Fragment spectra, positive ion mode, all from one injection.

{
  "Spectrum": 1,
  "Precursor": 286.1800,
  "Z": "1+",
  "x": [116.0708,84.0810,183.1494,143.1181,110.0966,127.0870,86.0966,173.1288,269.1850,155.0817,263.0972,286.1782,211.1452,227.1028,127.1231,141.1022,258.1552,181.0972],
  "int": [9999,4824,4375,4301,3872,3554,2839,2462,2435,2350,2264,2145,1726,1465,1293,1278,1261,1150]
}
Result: By mass alone: 127.1231 C7H15N2+, 116.0708 C5H10NO2+, 110.0966 C7H12N+, 86.0966 C5H12N+, 84.0810 C5H10N+. No confident formula. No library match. Retention 0.6 min.

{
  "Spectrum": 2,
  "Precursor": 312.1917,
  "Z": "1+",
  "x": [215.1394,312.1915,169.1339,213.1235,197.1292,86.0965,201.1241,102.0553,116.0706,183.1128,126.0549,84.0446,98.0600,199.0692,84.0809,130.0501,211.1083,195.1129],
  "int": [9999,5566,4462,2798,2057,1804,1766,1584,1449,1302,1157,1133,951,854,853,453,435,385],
  "annotation": ["C10H19N2O3+ (loss of C5H7NO)","C15H26N3O4+ (precursor)","C9H17N2O+","C10H17N2O3+ (loss of C5H9NO)","C10H17N2O2+","C5H12N+","C9H17N2O3+","C4H8NO2+","C5H10NO2+","C9H15N2O2+","C6H8NO2+","C4H6NO+","C5H8NO+","","C5H10N+","C5H8NO3+","C10H15N2O3+",""]
}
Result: [M+H]+ of C15H25N3O4; a weak lead is Val-pro-pro, CC(C)C(N)C(=O)N1CCCC1C(=O)N1CCCC1C(=O)O or something close to it. Retention 0.7 min.
Ranked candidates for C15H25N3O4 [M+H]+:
- 0.36 Val-pro-pro, CC(C)C(N)C(=O)N1CCCC1C(=O)N1CCCC1C(=O)O
- 0.64 other

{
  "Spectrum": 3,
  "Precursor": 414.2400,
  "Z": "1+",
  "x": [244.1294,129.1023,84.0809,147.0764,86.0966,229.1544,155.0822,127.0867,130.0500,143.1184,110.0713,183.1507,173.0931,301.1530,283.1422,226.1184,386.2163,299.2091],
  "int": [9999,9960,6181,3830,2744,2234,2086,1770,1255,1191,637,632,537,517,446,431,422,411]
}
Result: By mass alone: 147.0764 C5H11N2O3+, 143.1184 C7H15N2O+, 130.0500 C5H8NO3+, 110.0713 C5H8N3+, 86.0966 C5H12N+, 84.0809 C5H10N+. Ranked ion formulas (unconfirmed): C23H32N3O4+ (89% of fragment height). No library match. Retention 0.8 min.

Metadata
Species: Bacillus subtilis
Instrument: Q Exactive
Study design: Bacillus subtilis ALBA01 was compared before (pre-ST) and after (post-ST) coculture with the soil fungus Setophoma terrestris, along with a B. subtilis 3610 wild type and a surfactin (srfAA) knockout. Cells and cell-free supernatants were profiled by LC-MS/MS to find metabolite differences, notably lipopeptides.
Run details: material: whole cells; medium: LB
Title: Bacilus subtilis fungus interaction II
